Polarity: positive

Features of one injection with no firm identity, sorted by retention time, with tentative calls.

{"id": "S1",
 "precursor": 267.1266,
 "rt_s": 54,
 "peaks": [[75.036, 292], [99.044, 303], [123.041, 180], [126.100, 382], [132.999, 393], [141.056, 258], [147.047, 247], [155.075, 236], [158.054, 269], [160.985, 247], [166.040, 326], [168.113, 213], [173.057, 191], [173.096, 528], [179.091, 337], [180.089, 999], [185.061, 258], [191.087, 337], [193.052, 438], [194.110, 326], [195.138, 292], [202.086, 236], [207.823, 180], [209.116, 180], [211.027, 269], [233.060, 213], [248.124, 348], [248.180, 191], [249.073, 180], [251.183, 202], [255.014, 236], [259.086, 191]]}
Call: Small ions: 168.113 C8H14N3O+. Formula: undetermined. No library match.

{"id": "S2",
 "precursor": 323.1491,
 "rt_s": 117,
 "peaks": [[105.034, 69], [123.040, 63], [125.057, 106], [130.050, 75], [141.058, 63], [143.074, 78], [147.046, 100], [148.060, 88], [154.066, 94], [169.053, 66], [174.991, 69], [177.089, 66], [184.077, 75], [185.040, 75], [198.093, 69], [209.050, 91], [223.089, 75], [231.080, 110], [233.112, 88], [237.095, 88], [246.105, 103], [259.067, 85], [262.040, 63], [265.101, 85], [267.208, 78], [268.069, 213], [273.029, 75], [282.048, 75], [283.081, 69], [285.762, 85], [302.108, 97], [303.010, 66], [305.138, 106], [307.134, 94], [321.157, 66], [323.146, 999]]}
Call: Small ions: 154.066 C11H8N+, 130.050 C5H8NO3+. Formula: undetermined. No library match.

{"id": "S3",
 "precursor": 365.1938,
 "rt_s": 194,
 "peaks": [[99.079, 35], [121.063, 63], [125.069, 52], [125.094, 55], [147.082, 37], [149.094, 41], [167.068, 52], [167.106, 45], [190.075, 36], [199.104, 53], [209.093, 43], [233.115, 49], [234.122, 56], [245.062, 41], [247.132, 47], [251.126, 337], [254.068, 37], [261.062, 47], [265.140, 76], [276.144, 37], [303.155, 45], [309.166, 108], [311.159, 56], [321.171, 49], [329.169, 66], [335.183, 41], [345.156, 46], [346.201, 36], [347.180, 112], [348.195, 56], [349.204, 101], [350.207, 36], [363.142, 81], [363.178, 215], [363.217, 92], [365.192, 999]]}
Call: Ion formula probably C18H30NaO6+.

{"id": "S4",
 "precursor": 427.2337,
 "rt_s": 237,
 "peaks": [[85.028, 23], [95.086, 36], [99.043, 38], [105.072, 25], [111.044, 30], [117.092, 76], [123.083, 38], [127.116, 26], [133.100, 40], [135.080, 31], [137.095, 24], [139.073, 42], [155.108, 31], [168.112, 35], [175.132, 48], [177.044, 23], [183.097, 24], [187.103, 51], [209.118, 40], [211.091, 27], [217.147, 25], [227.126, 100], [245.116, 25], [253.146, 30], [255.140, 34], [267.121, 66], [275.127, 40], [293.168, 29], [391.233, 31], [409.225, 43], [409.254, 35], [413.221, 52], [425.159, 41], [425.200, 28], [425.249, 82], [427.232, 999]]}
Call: Mass differences fit H2O to 409.225. Small ions: 135.080 C9H11O+, 111.044 C6H7O2+, 95.086 C7H11+. Formula: undetermined. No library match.

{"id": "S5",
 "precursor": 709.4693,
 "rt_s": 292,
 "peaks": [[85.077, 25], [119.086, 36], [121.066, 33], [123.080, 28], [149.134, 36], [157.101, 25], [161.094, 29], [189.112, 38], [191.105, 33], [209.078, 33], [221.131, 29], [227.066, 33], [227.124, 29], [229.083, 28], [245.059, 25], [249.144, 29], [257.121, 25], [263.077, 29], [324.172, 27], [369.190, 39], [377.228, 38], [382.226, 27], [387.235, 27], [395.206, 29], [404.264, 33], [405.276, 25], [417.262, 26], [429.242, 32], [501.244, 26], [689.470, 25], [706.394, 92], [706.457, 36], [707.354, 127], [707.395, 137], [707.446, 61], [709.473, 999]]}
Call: Small ions: 157.101 C12H13+, 119.086 C9H11+. Formula: undetermined. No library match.

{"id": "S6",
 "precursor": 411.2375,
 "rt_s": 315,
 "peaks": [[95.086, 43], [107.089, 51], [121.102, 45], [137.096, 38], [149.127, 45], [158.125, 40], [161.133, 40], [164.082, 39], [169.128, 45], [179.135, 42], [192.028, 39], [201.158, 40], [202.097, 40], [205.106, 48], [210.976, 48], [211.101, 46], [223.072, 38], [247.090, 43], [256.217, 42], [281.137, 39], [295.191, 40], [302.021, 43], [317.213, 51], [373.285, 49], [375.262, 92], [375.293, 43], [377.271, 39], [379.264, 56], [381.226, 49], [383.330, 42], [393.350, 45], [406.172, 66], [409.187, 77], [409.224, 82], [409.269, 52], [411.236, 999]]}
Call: Ion formula probably C22H35O7+.

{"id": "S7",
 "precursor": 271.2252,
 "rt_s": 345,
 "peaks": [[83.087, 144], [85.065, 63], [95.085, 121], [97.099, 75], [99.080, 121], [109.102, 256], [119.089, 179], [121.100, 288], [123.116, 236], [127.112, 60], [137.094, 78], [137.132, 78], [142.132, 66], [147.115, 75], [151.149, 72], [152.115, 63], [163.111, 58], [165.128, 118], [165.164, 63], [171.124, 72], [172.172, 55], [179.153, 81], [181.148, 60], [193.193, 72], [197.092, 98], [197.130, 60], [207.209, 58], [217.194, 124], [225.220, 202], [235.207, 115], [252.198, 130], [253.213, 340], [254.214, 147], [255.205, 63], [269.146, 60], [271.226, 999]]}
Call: Ion formula C16H31O3+; adduct and structure open. A better scan would help confirm this.

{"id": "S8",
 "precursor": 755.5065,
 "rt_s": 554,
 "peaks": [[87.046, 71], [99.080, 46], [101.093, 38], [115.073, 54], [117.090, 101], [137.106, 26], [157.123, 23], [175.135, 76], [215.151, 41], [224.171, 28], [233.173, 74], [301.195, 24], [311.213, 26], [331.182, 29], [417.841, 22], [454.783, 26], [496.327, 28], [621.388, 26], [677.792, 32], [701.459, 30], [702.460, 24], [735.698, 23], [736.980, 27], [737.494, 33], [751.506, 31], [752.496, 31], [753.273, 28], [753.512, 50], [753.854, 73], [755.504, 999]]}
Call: Small ions: 157.123 C9H17O2+. Formula: undetermined. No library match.

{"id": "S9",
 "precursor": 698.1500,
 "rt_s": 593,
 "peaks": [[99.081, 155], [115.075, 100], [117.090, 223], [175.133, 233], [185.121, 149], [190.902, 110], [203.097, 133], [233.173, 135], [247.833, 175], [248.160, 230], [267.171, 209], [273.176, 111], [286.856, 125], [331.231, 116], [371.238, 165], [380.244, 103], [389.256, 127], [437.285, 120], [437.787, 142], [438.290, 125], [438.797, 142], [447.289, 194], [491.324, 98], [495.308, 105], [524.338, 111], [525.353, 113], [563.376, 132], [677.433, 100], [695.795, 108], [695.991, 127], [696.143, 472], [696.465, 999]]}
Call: Small ions: 115.075 C6H11O2+, 99.081 C6H11O+. Formula: undetermined. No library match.
